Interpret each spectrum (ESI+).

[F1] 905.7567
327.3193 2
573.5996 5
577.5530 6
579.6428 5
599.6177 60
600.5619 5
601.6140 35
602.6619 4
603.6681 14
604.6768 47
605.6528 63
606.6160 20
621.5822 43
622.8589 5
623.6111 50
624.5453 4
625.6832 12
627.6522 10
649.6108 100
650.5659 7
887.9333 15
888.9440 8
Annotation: Composition C57H102NaO6+; not identified further. This scan alone may not settle the call. RT = 1686 s

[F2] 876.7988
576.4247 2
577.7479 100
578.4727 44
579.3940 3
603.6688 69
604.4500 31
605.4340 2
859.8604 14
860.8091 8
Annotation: Ion formula probably C55H106NO6+. This scan alone may not settle the call. RT = 1686 s

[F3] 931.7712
355.3762 3
577.5980 6
597.6119 2
599.5724 66 C39H76NaO2+
600.5100 8
603.7076 3
625.6023 38
626.6101 4
627.6264 9 C40H83O4+
647.6129 13
649.5875 100 C43H78NaO2+
650.5777 12
651.6228 10
653.6583 7
675.6147 97
676.6195 13
913.9547 4
Annotation: Ion C59H104NaO6+, likely [M+Na]+ of C59H104O6; structure open. Likely class: Glycerolipids. This scan alone may not settle the call. Confidence 0.90. RT = 1681 s

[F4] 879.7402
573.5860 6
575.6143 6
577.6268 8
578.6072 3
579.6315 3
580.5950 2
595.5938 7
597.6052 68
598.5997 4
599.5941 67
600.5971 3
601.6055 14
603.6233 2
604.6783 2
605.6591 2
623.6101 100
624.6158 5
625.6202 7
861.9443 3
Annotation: Composition C55H100NaO6+; not identified further. This scan alone may not settle the call. RT = 1675 s

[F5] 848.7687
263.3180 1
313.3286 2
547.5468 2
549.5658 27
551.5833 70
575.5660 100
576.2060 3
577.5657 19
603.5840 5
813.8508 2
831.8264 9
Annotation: Composition C53H102NO6+; not identified further. This scan alone may not settle the call. RT = 1669 s

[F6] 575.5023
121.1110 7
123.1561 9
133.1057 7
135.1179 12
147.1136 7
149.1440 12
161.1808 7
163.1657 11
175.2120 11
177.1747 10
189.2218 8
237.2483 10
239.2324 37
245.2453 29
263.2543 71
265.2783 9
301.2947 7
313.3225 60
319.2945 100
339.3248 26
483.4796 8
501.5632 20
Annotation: Ion formula probably C37H67O4+. Much of the strong signal is not assigned to this ion. RT = 1671 s

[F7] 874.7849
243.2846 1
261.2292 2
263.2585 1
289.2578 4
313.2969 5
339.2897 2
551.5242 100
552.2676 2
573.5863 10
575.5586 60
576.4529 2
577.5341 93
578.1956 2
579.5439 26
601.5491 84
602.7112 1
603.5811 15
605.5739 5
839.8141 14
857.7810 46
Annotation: Ion formula probably C55H104NO6+. RT = 1683 s

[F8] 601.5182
93.0697 9 C7H9+
95.0854 36 C7H11+
97.1010 11 C7H13+
107.0855 9 C8H11+
109.1012 25 C8H13+
111.1169 6 C8H15+
121.1013 20 C9H13+
123.1169 16 C9H15+
133.1013 6 C10H13+
135.1170 18 C10H15+
137.1327 8 C10H17+
147.1171 5 C11H15+
149.1327 11 C11H17+
161.1327 6 C12H17+
163.1483 8 C12H19+
175.1483 5 C13H19+
245.2269 6 C18H29+
247.2424 6 C18H31+
263.2373 14 C18H31O+
265.2527 12 C18H33O+
545.4940 6 C36H65O3+ loss of C3H4O
601.5197 100 C39H69O4+ precursor
Annotation: Ion formula probably C39H69O4+. Confidence 0.85. RT = 1675 s

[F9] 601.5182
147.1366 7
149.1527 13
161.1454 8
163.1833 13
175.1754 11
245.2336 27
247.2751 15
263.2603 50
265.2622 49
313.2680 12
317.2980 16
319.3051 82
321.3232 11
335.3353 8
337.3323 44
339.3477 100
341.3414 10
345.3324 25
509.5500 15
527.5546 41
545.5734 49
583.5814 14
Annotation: Ion formula probably C39H69O4+. This scan alone may not settle the call. Much of the strong signal is not assigned to this ion. RT = 1675 s

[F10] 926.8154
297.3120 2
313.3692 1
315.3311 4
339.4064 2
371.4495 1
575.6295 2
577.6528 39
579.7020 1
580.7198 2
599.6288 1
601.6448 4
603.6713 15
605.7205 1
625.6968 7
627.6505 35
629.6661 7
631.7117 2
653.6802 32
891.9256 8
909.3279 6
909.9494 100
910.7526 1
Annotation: Composition C59H108NO6+; not identified further. This scan alone may not settle the call. RT = 1677 s

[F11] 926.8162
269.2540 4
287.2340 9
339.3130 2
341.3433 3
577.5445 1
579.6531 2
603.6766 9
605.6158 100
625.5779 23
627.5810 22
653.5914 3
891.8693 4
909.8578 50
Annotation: Ion formula probably C59H108NO6+. This scan alone may not settle the call. RT = 1687 s

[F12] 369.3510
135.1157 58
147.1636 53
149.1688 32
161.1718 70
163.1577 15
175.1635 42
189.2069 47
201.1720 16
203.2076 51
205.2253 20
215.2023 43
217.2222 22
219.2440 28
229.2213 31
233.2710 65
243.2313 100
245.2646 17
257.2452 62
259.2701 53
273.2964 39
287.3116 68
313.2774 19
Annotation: Ion formula probably C27H45+. This scan alone may not settle the call. Much of the strong signal is not assigned to this ion. RT = 1675 s

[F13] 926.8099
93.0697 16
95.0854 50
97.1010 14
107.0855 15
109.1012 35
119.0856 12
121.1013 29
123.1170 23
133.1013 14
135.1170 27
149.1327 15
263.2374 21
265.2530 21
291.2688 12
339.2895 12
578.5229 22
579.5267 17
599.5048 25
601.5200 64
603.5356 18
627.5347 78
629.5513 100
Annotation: Ion formula probably C59H106NO6+. RT = 1667 s

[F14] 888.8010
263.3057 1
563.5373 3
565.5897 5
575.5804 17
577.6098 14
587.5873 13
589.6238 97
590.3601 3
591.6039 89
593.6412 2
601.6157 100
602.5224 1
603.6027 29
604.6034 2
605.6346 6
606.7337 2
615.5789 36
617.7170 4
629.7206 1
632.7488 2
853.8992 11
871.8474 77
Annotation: Composition C56H106NO6+; not identified further. RT = 1688 s

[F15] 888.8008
563.5970 1
575.6174 6
577.7036 1
587.6711 1
589.6528 100
590.7371 1
591.6328 32
601.6467 38
603.6240 46
615.6449 9 C43H83O+
617.6995 3
629.6951 1
853.9282 4
871.1978 2
871.9550 36
Annotation: Ion formula probably C56H106NO6+. Confidence 0.86. RT = 1677 s

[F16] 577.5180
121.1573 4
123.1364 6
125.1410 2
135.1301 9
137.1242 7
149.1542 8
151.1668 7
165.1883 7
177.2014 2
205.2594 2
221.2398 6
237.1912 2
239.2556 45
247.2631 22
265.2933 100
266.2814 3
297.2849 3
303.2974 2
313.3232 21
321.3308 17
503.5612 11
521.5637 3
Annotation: Ion formula probably C37H69O4+. This scan alone may not settle the call. Much of the strong signal is not assigned to this ion. RT = 1690 s

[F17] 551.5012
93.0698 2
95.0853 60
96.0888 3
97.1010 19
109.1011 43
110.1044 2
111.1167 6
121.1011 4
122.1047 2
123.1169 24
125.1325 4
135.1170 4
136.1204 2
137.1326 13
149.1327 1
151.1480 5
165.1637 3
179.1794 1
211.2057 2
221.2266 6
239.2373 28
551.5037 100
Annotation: By mass alone: 165.1637 C12H21+, 151.1480 C11H19+, 137.1326 C10H17+, 135.1170 C10H15+, 125.1325 C9H17+, 123.1169 C9H15+, 121.1011 C9H13+, 111.1167 C8H15+, 109.1011 C8H13+, 97.1010 C7H13+, 95.0853 C7H11+. Ranked ion formulas (unconfirmed): C35H67O4+ (score 0.48, explains 90%). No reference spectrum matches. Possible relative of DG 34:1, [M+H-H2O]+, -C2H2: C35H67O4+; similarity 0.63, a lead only. RT = 1667 s

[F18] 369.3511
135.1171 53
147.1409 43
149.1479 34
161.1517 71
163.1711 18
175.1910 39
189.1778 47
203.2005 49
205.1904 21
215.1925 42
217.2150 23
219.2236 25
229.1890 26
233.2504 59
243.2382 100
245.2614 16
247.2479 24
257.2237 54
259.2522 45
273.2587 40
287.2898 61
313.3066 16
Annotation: Ion formula probably C27H45+. This scan alone may not settle the call. Much of the strong signal is not assigned to this ion. RT = 1683 s

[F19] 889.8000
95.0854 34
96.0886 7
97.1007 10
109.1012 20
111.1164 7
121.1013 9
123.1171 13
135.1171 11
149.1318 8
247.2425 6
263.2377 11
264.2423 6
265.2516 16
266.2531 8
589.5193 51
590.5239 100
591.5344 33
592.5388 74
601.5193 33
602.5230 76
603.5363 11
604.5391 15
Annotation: Ion formula probably C56H106NO6+. What was isolated is the M+1 isotope of that ion. RT = 1673 s

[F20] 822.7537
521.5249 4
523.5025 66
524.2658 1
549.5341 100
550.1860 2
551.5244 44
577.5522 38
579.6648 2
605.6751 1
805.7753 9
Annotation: Ion formula probably C51H100NO6+. This scan alone may not settle the call. RT = 1669 s

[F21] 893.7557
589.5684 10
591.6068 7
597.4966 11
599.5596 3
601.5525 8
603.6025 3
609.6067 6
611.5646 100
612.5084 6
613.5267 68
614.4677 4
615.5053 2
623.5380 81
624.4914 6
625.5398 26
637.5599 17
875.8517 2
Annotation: Composition C56H102NaO6+; not identified further. This scan alone may not settle the call. RT = 1681 s

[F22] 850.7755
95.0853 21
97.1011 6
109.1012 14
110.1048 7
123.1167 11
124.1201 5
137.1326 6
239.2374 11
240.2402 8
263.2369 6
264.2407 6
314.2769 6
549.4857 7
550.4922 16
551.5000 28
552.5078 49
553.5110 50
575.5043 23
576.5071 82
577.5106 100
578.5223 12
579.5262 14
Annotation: Composition C53H102NO6+; not identified further. What was isolated is the M+2 isotope of that ion. RT = 1669 s

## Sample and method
MS platform: LTQ Velos ETD
Run type: pooled QC
Method: LC-MS/MS lipidomics positive mode
Project: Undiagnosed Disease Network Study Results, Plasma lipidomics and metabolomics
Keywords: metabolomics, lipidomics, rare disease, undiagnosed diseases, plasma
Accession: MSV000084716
